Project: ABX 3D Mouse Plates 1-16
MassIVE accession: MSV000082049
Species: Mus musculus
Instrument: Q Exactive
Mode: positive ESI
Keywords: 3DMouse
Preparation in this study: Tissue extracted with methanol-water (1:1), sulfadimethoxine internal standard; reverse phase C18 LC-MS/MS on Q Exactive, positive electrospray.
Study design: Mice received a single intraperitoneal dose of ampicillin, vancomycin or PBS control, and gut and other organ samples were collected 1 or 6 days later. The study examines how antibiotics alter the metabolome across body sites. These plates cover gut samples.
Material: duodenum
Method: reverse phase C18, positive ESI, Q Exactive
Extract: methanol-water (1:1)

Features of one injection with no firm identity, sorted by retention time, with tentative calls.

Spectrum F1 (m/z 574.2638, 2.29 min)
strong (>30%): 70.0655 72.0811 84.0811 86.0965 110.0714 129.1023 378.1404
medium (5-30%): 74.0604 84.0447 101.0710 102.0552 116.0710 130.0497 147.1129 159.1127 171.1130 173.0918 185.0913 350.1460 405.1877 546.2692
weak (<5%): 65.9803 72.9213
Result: Low-mass fragments fit 173.0918 C7H13N2O3+, 171.1130 C8H15N2O2+, 159.1127 C7H15N2O2+, 147.1129 C6H15N2O2+, 130.0497 C5H8NO3+, 129.1023 C6H13N2O+, 116.0710 C5H10NO2+, 110.0714 C5H8N3+, 102.0552 C4H8NO2+, 101.0710 C4H9N2O+, 86.0965 C5H12N+, 84.0811 C5H10N+, 84.0447 C4H6NO+, 74.0604 C3H8NO+, 72.0811 C4H10N+, 70.0655 C4H8N+. Commonly read as 110.0714 (histidine immonium), 86.0965 (leucine or isoleucine immonium), 84.0811 (lysine or pipecolate immonium), though other structures fit.

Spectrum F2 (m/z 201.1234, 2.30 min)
strong (>30%): 86.0966 [C5H12N+] 160.0759 173.1288 [C8H17N2O2+ loss of CO]
medium (5-30%): 60.0449 [C2H6NO+] 72.0811 [C4H10N+] 74.0604 [C3H8NO+] 84.0448 [C4H6NO+] 87.0555 [C3H7N2O+] 101.0711 [C4H9N2O+] 102.0551 [C4H8NO2+ loss of C5H9NO] 128.1068 [C7H14NO+ loss of C2H3NO2] 141.1024 [C7H13N2O+ loss of C2H4O2] 156.1022 [C8H14NO2+ loss of CH3NO] 170.0603
weak (<5%): 69.0702 70.0656 88.0397 [C3H6NO2+] 143.0728 144.0441 201.1230 [C9H17N2O3+ precursor]
Result: The ion is C9H17N2O3+. Confidence 0.98.
Chance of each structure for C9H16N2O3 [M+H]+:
- CC(C)CC1N=C(O)C(CO)N=C1O: 8%
- Cyclo-(Ile-Ser), CCC(C)C1NC(=O)C(CO)NC1=O: 3%
- something else: 89%

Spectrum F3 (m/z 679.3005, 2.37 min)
strong (>30%): 70.0655 [C4H8N+] 86.0965 [C5H12N+] 120.0809 [C8H10N+] 129.1024 [C6H13N2O+]
medium (5-30%): 72.0812 [C4H10N+] 81.9458 84.0808 [C5H10N+] 87.0553 [C3H7N2O+] 110.0713 [C5H8N3+] 133.0611 [C4H9N2O3+] 143.1180 [C7H15N2O+] 146.9305 264.1966 [C16H26NO2+] 286.1397 [C12H20N3O5+] 287.0994 [C10H15N4O6+] 290.2653 392.1470 400.1852 493.5799 555.4998
weak (<5%): 61.8982
Result: Best ion formula, uncertain: C35H43N4O10+. This spectrum alone may not be enough to confirm it. Confidence 0.54.
Chance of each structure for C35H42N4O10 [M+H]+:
- Hv-NCC-1, COC(=O)C1C(=O)c2c([nH]c(Cc3[nH]c(C=O)c(C)c3CCO)c2C)C1c1[nH]c(CC2NC(=O)C(C(O)CO)=C2C)c(C)c1CCC(=O)O: 15%
- something else: 85%

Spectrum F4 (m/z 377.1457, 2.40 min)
strong (>30%): 243.0878 [C12H11N4O2+ (piece *n1c2nc(=O)[nH]c(=O)c-2nc2cc(C)c(C)cc21)] 377.1459 [C17H21N4O6+ precursor]
medium (5-30%): 57.0340 [C3H5O+] 69.0339 [C4H5O+] 70.0655 [C4H8N+] 72.0811 [C4H10N+] 84.0447 [C4H6NO+] 84.0809 [C5H10N+] 86.0966 [C5H12N+] 99.0442 [C5H7O2+] 110.0714 [C5H8N3+] 120.0810 [C8H10N+] 129.1024 [C6H13N2O+] 172.0872 [C10H10N3+] 216.0769 [C11H10N3O2+] 244.0912
weak (<5%): 60.0448 71.0493 75.0443 [C3H7O2+] 81.0336 102.0549 156.0770 359.1359 [C17H19N4O5+ loss of H2O]
Result: [M+H]+ of C17H20N4O6, probably Riboflavin, Cc1cc2nc3c(=O)[nH]c(=O)nc-3n(CC(O)C(O)C(O)CO)c2cc1C. Class: Pteridines and derivatives. Confidence 0.88.
Chance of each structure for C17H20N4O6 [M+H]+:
- Riboflavin, Cc1cc2nc3c(=O)[nH]c(=O)nc-3n(CC(O)C(O)C(O)CO)c2cc1C: 88%
- something else: 12%

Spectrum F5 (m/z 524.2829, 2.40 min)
strong (>30%): 70.0655 [C4H8N+] 72.0811 [C4H10N+] 84.0810 [C5H10N+] 86.0966 [C5H12N+] 110.0714 [C5H8N3+] 129.1024 [C6H13N2O+] 156.0770 [C6H10N3O2+] 270.1451 [C12H20N3O4+]
medium (5-30%): 74.0604 [C3H8NO+] 84.0446 [C4H6NO+] 87.0553 [C3H7N2O+] 102.0551 [C4H8NO2+] 120.0808 [C8H10N+] 136.0755 [C8H10NO+] 169.0975 [C8H13N2O2+] 171.1130 [C8H15N2O2+] 187.1080 [C8H15N2O3+] 199.1081 [C9H15N2O3+] 252.1345 [C12H18N3O3+] 255.1441 [C10H23O7+] 341.2181 [C16H29N4O4+] 369.2133 [C17H29N4O5+] 524.2815 [C23H38N7O7+ precursor]
weak (<5%): 101.0713 116.0708 127.0865 130.0500 141.1023 143.1182 155.0817 169.1340 183.1489 226.1195 237.1342 240.1350 326.1842
Result: C23H38N7O7+; most likely C23H37N7O7 as [M+H]+. No structure assigned. Class: Polypeptides. This scan alone may not settle the call. Confidence 0.87.
Chance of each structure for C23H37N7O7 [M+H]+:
- CC(NC(=O)C1CCCN1C(=O)C(N)C(C)O)C(=O)NC(C(=O)NC(Cc1cnc[nH]1)C(=O)O)C(C)C (in silico): 15%
- something else: 85%

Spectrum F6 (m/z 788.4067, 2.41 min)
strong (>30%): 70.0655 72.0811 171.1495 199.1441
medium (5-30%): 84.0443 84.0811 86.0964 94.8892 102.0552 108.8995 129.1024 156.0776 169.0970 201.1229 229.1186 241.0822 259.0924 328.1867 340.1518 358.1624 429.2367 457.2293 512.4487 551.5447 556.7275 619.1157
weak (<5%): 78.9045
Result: Low-mass fragments fit 171.1495 C9H19N2O+, 129.1024 C6H13N2O+, 102.0552 C4H8NO2+, 86.0964 C5H12N+, 84.0811 C5H10N+, 84.0443 C4H6NO+, 72.0811 C4H10N+, 70.0655 C4H8N+. Commonly read as 70.0655 (proline immonium), though other structures fit.

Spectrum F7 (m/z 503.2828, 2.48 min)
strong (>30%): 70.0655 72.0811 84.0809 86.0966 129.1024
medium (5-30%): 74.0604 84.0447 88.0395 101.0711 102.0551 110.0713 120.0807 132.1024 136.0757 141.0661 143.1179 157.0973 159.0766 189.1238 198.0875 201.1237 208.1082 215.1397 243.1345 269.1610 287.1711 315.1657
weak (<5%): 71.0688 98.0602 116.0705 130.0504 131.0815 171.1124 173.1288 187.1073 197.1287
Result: Candidate ion formulas, none certain: C21H39N6O8+, score 0.12. Low-mass fragments fit 159.0766 C6H11N2O3+, 157.0973 C7H13N2O2+, 143.1179 C7H15N2O+, 141.0661 C6H9N2O2+, 136.0757 C8H10NO+, 132.1024 C6H14NO2+, 129.1024 C6H13N2O+, 120.0807 C8H10N+, 110.0713 C5H8N3+, 102.0551 C4H8NO2+, 101.0711 C4H9N2O+, 88.0395 C3H6NO2+, 86.0966 C5H12N+, 84.0809 C5H10N+, 84.0447 C4H6NO+, 74.0604 C3H8NO+, 72.0811 C4H10N+, 70.0655 C4H8N+. Commonly read as 110.0713 (histidine immonium), 86.0966 (leucine or isoleucine immonium), 84.0809 (lysine or pipecolate immonium), though other structures fit.

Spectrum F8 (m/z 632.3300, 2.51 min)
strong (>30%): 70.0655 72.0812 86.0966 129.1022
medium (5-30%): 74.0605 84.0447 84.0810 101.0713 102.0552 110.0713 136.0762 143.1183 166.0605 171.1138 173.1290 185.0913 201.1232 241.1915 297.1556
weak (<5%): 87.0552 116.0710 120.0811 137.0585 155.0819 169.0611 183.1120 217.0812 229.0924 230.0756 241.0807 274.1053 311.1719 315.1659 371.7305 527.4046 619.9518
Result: Candidate ion formulas, none certain: C34H47N3NaO7+, score 0.47. Low-mass fragments fit 173.1290 C8H17N2O2+, 143.1183 C7H15N2O+, 136.0762 C8H10NO+, 129.1022 C6H13N2O+, 110.0713 C5H8N3+, 102.0552 C4H8NO2+, 101.0713 C4H9N2O+, 86.0966 C5H12N+, 84.0810 C5H10N+, 84.0447 C4H6NO+, 74.0605 C3H8NO+, 72.0812 C4H10N+, 70.0655 C4H8N+. Commonly read as 110.0713 (histidine immonium), 86.0966 (leucine or isoleucine immonium), 84.0810 (lysine or pipecolate immonium), though other structures fit.

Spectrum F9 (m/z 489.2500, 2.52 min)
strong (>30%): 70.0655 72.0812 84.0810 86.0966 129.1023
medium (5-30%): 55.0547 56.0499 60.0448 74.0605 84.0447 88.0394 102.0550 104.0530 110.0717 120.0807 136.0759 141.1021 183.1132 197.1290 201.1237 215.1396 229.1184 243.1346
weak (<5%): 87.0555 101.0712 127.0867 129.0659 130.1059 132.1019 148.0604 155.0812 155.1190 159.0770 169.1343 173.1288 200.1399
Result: Candidate ion formulas, none certain: C28H33N4O4+, score 0.23. Low-mass fragments fit 141.1021 C7H13N2O+, 136.0759 C8H10NO+, 129.1023 C6H13N2O+, 120.0807 C8H10N+, 110.0717 C5H8N3+, 102.0550 C4H8NO2+, 88.0394 C3H6NO2+, 86.0966 C5H12N+, 84.0810 C5H10N+, 84.0447 C4H6NO+, 74.0605 C3H8NO+, 72.0812 C4H10N+, 70.0655 C4H8N+, 60.0448 C2H6NO+, 56.0499 C3H6N+, 55.0547 C4H7+. Commonly read as 86.0966 (leucine or isoleucine immonium), 84.0810 (lysine or pipecolate immonium), 84.0447 (glutamate or glutamine fragment), though other structures fit.

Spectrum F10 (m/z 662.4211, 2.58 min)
strong (>30%): 70.0656 [C4H8N+] 72.0811 [C4H10N+] 84.0809 [C5H10N+] 86.0966 [C5H12N+] 129.1021 [C6H13N2O+] 534.3279 662.4239 [C31H57N7NaO7+ precursor]
medium (5-30%): 56.0500 [C3H6N+] 60.0449 [C2H6NO+] 84.0447 [C4H6NO+] 88.0395 [C3H6NO2+] 102.0552 [C4H8NO2+] 110.0712 [C5H8N3+] 141.1030 [C7H13N2O+] 214.2186 217.0808 [C7H10N6NaO+] 278.1849 [C13H25N3NaO2+] 323.2045 324.1908 332.7224 391.2696 437.2734 440.1590
weak (<5%): 58.0111 114.1056 187.1078 [C8H15N2O3+] 256.1212
Result: Best ion formula, uncertain: C31H57N7NaO7+. Confidence 0.68.

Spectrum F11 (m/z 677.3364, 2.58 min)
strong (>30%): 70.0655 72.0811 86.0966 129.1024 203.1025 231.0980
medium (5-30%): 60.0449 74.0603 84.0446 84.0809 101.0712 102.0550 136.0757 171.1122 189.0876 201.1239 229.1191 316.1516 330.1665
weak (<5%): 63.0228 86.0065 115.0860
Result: Low-mass fragments fit 136.0757 C8H10NO+, 129.1024 C6H13N2O+, 102.0550 C4H8NO2+, 101.0712 C4H9N2O+, 86.0966 C5H12N+, 84.0809 C5H10N+, 84.0446 C4H6NO+, 74.0603 C3H8NO+, 72.0811 C4H10N+, 70.0655 C4H8N+, 60.0449 C2H6NO+. Commonly read as 86.0966 (leucine or isoleucine immonium), 84.0809 (lysine or pipecolate immonium), 70.0655 (proline immonium), though other structures fit.

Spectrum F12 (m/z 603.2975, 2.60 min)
strong (>30%): 70.0655 [C4H8N+] 72.0812 [C4H10N+] 86.0966 [C5H12N+] 129.1022 [C6H13N2O+] 143.1182 [C7H15N2O+]
medium (5-30%): 74.0604 [C3H8NO+] 84.0448 [C4H6NO+] 84.0809 [C5H10N+] 87.0556 [C3H7N2O+] 101.0711 [C4H9N2O+] 102.0550 [C4H8NO2+] 110.0716 [C5H8N3+] 130.0502 [C5H8NO3+] 147.0766 [C5H11N2O3+] 171.1125 [C8H15N2O2+] 183.1136 [C9H15N2O2+] 201.1237 [C9H17N2O3+] 228.1350 [C10H18N3O3+] 285.1555
weak (<5%): 56.0500 60.0448 [C2H6NO+] 104.0529 115.0866 127.0865 136.0762 141.1018 [C7H13N2O+] 155.0818 [C7H11N2O2+] 187.1080 [C8H15N2O3+] 195.1132 [C10H15N2O2+] 197.1289 200.1387 215.1396 [C10H19N2O3+] 229.1185 [C10H17N2O4+] 240.0982 263.0878 [C9H15N2O7+] 313.2234 [C15H29N4O3+]
Result: Best ion formula, uncertain: C25H43N6O11+. Confidence 0.71.

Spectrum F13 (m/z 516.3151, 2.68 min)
strong (>30%): 70.0655 [C4H8N+] 72.0812 [C4H10N+] 86.0966 [C5H12N+] 417.2462 [C17H33N6O6+ loss of C5H9NO] 516.3149 [C22H42N7O7+ precursor]
medium (5-30%): 74.0606 [C3H8NO+] 84.0445 [C4H6NO+] 84.0810 [C5H10N+] 102.0551 [C4H8NO2+] 110.0715 [C5H8N3+] 112.0868 [C5H10N3+] 115.0868 [C5H11N2O+] 120.0809 [C8H10N+] 129.1024 [C6H13N2O+] 173.1286 [C8H17N2O2+] 175.1195 [C6H15N4O2+] 201.1233 [C9H17N2O3+] 225.1235 [C11H17N2O3+] 253.1665 [C12H21N4O2+] 257.1609 [C11H21N4O3+]
weak (<5%): 55.0547 60.0448 [C2H6NO+] 71.0687 87.1000 113.0710 116.0711 130.0500 [C5H8NO3+] 156.1134 158.0926 159.0768 197.1283 [C10H17N2O2+] 215.1396 229.1189 271.1769 399.2337 418.2499
Result: C22H42N7O7+; most likely C22H41N7O7 as [M+H]+. No structure assigned. Confidence 0.82.

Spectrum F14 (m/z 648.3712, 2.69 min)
strong (>30%): 70.0655 [C4H8N+] 86.0966 [C5H12N+] 339.1655 436.2140 535.2850 [C23H40N6NaO7+] 648.3706 [C29H51N7NaO8+ precursor]
medium (5-30%): 72.0810 [C4H10N+] 84.0448 [C4H6NO+] 84.0810 [C5H10N+] 101.0712 [C4H9N2O+] 102.0551 [C4H8NO2+] 110.0716 [C5H8N3+] 120.0810 [C8H10N+] 129.1023 [C6H13N2O+] 143.1180 [C7H15N2O+] 171.1129 [C8H15N2O2+] 187.1076 [C8H15N2O3+] 197.1303 210.0858 [C7H13N3NaO3+] 211.0694 [C7H12N2NaO4+] 321.1528 489.2780 536.2931
weak (<5%): 74.0603 [C3H8NO+] 82.9710 87.0555 [C3H7N2O+] 98.0604 [C5H8NO+] 136.0762 [C8H10NO+] 141.1021 [C7H13N2O+] 155.0826 201.1242 [C9H17N2O3+] 213.0867 237.1209 [C10H18N2NaO3+] 463.4560
Result: Best ion formula, uncertain: C29H51N7NaO8+. Another ion of the same compound would help confirm this. Confidence 0.72.

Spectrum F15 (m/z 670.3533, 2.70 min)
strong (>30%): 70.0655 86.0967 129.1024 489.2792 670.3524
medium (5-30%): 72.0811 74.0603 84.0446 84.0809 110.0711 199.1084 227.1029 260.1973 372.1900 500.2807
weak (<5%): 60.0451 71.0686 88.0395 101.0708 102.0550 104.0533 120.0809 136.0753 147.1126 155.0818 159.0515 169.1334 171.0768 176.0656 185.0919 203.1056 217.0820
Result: Low-mass fragments fit 129.1024 C6H13N2O+, 110.0711 C5H8N3+, 86.0967 C5H12N+, 84.0809 C5H10N+, 84.0446 C4H6NO+, 74.0603 C3H8NO+, 72.0811 C4H10N+, 70.0655 C4H8N+. Commonly read as 86.0967 (leucine or isoleucine immonium), 84.0809 (lysine or pipecolate immonium), 84.0446 (glutamate or glutamine fragment), though other structures fit.

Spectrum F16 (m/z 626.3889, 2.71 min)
strong (>30%): 70.0655 [C4H8N+] 129.1023 [C6H13N2O+] 169.1337 [C9H17N2O+] 186.1238 [C8H16N3O2+]
medium (5-30%): 72.0811 [C4H10N+] 84.0445 [C4H6NO+] 84.0810 [C5H10N+] 86.0966 [C5H12N+] 183.1497 [C10H19N2O+] 197.1286 [C10H17N2O2+] 281.1608 299.1723 [C13H23N4O4+] 328.2230 [C16H30N3O4+] 626.3882 [C29H52N7O8+ precursor]
weak (<5%): 71.0688 110.0712 116.0705 120.0809 130.1061 141.1024 153.0660 169.0966 [C8H13N2O2+] 187.1267 211.1433 215.1395 231.1709 308.1959 396.2256 495.2931 512.2727
Result: C29H52N7O8+; most likely C29H51N7O8 as [M+H]+. No structure assigned. Confidence 0.74.
